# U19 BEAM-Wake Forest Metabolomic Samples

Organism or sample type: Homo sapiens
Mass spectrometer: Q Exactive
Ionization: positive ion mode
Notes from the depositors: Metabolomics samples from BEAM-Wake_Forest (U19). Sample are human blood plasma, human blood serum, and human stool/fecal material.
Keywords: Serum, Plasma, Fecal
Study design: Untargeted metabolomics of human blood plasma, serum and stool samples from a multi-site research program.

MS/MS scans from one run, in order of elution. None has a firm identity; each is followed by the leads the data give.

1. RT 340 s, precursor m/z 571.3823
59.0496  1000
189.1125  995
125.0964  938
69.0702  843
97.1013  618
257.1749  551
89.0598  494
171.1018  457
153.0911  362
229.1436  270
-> Small ions: 171.1018 C9H15O3+, 125.0964 C8H13O+, 97.1013 C7H13+, 89.0598 C4H9O2+, 69.0702 C5H9+, 59.0496 C3H7O+. Possible markers: 89.0598 (polyethylene glycol unit). Ranked ion formulas (unconfirmed): C31H55O9+ (100% of fragment height). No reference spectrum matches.

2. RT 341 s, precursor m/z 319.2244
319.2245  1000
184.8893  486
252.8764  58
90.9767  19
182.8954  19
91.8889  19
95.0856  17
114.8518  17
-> Ion formula C18H32NaO3+; adduct and structure open. This ion alone may not settle the call.

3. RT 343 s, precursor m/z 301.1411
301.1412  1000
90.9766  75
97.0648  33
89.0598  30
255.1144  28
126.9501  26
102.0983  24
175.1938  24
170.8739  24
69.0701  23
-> Tentative composition C16H22NaO4+. This scan alone may not settle the call.
